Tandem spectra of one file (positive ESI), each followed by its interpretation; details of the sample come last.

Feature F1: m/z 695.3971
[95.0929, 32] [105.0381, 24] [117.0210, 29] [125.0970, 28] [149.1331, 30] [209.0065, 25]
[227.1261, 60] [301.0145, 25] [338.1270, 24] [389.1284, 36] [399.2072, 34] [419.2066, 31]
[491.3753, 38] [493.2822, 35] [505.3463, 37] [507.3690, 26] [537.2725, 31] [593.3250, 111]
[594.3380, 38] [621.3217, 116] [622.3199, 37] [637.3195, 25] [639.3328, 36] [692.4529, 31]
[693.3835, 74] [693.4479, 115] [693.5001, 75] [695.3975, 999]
Neutral losses: C4H8 to 639.3328. Elutes at 9.6 min.

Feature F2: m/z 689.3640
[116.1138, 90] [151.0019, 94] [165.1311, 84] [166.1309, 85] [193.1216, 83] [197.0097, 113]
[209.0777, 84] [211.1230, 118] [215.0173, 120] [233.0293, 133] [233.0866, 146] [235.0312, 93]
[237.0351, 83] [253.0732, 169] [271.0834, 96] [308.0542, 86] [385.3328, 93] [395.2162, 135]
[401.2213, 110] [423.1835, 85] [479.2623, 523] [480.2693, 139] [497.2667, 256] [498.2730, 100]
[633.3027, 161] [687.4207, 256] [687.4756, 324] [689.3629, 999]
Neutral losses: C4H8 to 633.3027. Elutes at 9.3 min.

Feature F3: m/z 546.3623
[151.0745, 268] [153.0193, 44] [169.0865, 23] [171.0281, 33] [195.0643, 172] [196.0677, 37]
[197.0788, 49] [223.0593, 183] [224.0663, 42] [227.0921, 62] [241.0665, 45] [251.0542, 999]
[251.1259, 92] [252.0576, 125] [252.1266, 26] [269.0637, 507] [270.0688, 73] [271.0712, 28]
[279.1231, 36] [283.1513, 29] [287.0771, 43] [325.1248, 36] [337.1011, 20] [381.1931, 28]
Ion C28H52NO9+, likely [M+NH4]+ of C28H48O9; structure open. Elutes at 9.0 min.
Fragment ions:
- 269.0637 = C12H13O7+
- 251.1259 = C14H19O4+
- 251.0542 = C12H11O6+
- 223.0593 = C11H11O5+
- 195.0643 = C10H11O4+
- 151.0745 = C9H11O2+

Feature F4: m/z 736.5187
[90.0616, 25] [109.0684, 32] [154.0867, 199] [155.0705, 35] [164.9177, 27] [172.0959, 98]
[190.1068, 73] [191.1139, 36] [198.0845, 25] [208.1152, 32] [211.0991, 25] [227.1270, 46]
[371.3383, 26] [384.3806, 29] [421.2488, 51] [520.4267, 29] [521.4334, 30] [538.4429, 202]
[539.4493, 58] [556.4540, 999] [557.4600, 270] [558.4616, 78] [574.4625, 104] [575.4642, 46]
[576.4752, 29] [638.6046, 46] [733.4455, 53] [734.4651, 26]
Ion C38H74NO12+, likely [M+H]+ of C38H73NO12; structure open. Elutes at 8.6 min.
Chance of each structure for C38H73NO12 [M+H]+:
- CCCCCCCCCCCCCCCCCCCCCCC(O)C(=O)NC(COC1OC(CO)C(O)C(O)C1O)C(O)C(O)CCCC(=O)O (in silico): 0.13
- none of these: 0.87
Fragment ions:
- 556.4540 = C32H62NO6+
- 538.4429 = C32H60NO5+
- 227.1270 = C12H19O4+
- 190.1068 = C8H16NO4+
- 172.0959 = C8H14NO3+
- 154.0867 = C8H12NO2+

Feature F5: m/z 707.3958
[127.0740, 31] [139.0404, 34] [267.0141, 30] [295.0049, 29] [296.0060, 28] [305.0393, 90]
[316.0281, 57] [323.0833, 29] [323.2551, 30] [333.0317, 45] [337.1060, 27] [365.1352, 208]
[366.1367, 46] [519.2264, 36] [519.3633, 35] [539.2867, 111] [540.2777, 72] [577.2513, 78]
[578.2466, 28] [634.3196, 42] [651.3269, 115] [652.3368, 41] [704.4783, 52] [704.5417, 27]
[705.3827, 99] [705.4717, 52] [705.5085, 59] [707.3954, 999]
Unassigned. Elutes at 9.6 min.

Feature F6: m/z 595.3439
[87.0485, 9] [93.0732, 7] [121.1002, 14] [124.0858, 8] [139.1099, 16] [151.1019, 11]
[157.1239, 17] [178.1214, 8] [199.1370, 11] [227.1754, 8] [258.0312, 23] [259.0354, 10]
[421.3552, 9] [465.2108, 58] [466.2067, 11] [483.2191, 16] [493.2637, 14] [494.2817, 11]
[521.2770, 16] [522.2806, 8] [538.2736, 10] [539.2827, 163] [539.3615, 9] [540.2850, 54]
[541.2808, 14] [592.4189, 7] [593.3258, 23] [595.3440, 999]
Neutral losses: C4H8 to 539.2827. Small ions: 121.1002 C9H13+. Elutes at 9.2 min.

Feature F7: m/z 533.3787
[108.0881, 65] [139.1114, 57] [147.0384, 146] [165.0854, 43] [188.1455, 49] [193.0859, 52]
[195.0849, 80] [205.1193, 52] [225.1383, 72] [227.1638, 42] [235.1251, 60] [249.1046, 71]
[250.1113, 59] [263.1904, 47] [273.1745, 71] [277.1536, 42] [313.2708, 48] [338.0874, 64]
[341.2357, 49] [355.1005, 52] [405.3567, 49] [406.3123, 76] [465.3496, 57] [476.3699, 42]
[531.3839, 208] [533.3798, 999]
Best ion formula, uncertain: C30H54NaO6+. Another ion of the same compound would help confirm this. Elutes at 9.9 min.

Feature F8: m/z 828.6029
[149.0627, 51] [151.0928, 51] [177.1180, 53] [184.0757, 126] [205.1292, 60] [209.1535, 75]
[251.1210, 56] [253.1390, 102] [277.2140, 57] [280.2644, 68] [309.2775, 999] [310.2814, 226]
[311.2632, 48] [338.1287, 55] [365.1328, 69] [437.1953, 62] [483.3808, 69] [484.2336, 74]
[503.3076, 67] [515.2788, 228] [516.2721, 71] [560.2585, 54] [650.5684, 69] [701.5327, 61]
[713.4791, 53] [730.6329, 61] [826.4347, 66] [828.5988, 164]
[M+NH4]+ of C42H82O14; a weak lead is CCCCCCCCC=CCCCCCCCC(=O)OCCOCCOCCOCCOCCOCCOCCOCCOCCOCCOCCOCCO or something close to it. This scan alone may not settle the call. Elutes at 8.7 min.
Chance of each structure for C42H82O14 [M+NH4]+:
- CCCCCCCCC=CCCCCCCCC(=O)OCCOCCOCCOCCOCCOCCOCCOCCOCCOCCOCCOCCO: 0.52
- CCCCCCCCC=CCCCCCCCC(=O)C(O)COCCOCCOCCOCCOCCOCCOCCOCCOCCOCCOCCO: 0.04
- none of these: 0.44
Fragment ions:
- 828.5988 = C42H86NO14+ precursor
- 650.5684 = C40H76NO5+
- 309.2775 = C20H37O2+
- 277.2140 = C18H29O2+
- 209.1535 = C13H21O2+
- 184.0757 = C12H10NO+

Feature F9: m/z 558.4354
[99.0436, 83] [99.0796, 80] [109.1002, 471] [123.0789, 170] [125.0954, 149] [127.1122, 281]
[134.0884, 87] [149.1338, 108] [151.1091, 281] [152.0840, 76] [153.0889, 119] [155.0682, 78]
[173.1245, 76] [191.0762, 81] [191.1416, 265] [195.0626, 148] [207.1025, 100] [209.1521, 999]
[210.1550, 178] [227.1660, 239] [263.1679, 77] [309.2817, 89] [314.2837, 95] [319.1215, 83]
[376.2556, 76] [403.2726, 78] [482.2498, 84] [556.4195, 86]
Best ion formula, uncertain: C31H60NO7+. This scan alone may not settle the call. Elutes at 8.8 min.
Fragment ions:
- 227.1660 = C16H21N+•
- 209.1521 = C13H21O2+
- 191.1416 = C13H19O+
- 127.1122 = C8H15O+
- 125.0954 = C8H13O+
- 109.1002 = C8H13+
- 99.0796 = C6H11O+
- 99.0436 = C5H7O2+

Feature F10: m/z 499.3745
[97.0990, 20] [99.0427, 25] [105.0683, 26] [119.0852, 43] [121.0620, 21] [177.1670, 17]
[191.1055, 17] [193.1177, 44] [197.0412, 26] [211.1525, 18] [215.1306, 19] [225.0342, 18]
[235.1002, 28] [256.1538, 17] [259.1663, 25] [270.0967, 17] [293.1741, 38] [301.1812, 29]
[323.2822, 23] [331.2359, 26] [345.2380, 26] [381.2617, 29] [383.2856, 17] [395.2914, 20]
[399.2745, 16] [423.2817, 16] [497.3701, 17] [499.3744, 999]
Best ion formula, uncertain: C30H52NaO4+. Elutes at 9.2 min.

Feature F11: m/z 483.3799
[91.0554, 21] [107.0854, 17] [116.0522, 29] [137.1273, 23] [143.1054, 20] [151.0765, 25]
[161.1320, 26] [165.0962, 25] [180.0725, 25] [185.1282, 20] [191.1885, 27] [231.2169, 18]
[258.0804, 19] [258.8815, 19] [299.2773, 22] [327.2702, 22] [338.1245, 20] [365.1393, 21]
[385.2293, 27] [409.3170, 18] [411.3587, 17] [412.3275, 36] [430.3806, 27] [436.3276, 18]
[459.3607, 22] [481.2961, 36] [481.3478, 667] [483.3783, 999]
Best ion formula, uncertain: C30H52NaO3+. This scan alone may not settle the call. Elutes at 9.0 min.

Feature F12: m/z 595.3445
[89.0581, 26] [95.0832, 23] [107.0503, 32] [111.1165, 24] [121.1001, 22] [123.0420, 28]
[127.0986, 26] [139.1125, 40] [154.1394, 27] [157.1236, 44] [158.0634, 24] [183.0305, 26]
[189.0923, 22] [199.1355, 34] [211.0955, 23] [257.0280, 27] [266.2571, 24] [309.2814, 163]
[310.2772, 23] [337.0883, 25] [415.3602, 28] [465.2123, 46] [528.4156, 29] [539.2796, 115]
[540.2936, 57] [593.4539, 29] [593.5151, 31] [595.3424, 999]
Small ions: 121.1001 C9H13+, 111.1165 C8H15+. Elutes at 9.3 min.

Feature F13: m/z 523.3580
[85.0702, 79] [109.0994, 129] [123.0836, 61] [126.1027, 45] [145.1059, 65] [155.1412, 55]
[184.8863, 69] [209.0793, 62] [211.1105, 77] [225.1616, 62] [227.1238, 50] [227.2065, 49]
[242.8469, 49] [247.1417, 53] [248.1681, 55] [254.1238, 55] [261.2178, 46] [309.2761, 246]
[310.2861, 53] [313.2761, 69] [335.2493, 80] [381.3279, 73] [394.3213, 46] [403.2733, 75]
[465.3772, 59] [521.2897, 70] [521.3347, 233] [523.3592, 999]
Best ion formula, uncertain: C30H51O7+. This scan alone may not settle the call. Elutes at 9.1 min.

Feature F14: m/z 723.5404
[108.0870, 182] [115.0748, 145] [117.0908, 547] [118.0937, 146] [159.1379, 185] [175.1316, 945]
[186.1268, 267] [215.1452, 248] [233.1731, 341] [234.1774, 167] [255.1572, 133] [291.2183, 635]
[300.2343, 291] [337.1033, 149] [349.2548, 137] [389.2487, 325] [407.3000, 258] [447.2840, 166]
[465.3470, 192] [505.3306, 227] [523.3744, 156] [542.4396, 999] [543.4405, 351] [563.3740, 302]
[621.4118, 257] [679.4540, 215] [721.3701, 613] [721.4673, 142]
Small ions: 159.1379 C9H19O2+, 117.0908 C6H13O2+. Elutes at 9.2 min.

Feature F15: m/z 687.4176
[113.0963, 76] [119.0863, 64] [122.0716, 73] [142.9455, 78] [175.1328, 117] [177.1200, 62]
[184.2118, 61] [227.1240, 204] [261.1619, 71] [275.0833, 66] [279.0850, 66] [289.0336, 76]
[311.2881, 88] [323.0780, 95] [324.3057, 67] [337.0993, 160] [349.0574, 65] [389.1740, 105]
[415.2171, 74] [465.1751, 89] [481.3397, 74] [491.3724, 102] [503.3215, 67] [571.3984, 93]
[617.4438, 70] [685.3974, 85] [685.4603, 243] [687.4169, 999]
Small ions: 113.0963 C7H13O+. Elutes at 9.1 min.

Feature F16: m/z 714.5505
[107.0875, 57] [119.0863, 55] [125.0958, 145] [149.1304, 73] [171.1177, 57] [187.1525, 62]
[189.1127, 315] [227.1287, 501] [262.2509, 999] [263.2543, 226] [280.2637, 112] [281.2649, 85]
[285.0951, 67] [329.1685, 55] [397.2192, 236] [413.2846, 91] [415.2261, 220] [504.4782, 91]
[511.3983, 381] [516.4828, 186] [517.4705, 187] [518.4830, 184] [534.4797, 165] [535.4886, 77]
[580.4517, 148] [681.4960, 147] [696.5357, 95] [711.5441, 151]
A weak lead: HexCer 34:2;O3, C40H75NO9, [M+H]+. Elutes at 10.1 min.
Fragment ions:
- 696.5357 = C40H74NO8+ (loss of H2O)
- 535.4886 = C38H63O+
- 534.4797 = C38H62O+•
- 518.4830 = C38H62+•
- 511.3983 = C30H55O6+
- 504.4782 = C33H62NO2+
- 285.0951 = C13H17O7+
- 280.2637 = C18H34NO+
- 262.2509 = C18H32N+
- 227.1287 = C15H17NO+•
- 125.0958 = C8H13O+

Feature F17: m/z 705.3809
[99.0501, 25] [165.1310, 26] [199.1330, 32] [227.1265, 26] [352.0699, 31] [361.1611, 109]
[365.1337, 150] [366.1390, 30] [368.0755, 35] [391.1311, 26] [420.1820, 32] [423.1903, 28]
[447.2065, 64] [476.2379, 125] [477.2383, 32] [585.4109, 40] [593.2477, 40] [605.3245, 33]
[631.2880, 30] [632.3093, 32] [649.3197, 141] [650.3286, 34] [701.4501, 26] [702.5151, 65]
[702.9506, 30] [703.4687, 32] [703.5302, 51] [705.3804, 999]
Best ion formula, uncertain: C36H58NaO12+. This scan alone may not settle the call. Elutes at 9.5 min.
Fragment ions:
- 705.3804 = C36H58NaO12+ precursor
- 650.3286 = C32H51NaO12+•
- 649.3197 = C32H50NaO12+ (loss of C4H8)
- 361.1611 = C18H26NaO6+
- 227.1265 = C12H19O4+
- 199.1330 = C11H19O3+

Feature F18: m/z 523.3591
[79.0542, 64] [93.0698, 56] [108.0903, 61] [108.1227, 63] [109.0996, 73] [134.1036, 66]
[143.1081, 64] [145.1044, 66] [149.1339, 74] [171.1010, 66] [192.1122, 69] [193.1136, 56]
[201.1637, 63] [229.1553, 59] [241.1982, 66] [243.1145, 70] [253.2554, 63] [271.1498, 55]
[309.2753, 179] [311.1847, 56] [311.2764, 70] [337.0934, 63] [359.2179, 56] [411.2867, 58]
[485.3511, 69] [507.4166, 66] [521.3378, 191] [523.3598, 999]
Best ion formula, uncertain: C28H52NaO7+. This scan alone may not settle the call. Elutes at 9.1 min.

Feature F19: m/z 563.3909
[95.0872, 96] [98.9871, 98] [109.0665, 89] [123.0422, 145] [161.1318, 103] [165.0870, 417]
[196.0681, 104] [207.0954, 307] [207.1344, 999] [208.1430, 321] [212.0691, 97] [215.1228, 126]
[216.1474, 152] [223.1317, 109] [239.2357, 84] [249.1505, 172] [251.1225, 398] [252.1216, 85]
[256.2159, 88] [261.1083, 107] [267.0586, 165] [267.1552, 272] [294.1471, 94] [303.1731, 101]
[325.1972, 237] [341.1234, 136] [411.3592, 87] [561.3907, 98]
Best ion formula, uncertain: C31H56NaO7+. Another ion of the same compound would help confirm this. Elutes at 8.8 min.
Fragment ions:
- 325.1972 = C16H30NaO5+
- 267.1552 = C13H24NaO4+
- 261.1083 = C13H18NaO4+
- 239.2357 = C16H31O+
- 223.1317 = C13H19O3+
- 207.1344 = C11H20NaO2+
- 161.1318 = C12H17+
- 123.0422 = C5H8NaO2+

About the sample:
Organism or sample type: Homo sapiens
MS platform: maXis
Study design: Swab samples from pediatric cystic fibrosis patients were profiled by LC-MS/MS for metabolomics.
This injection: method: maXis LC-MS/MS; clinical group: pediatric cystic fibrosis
Dataset: Pediatric CF samples
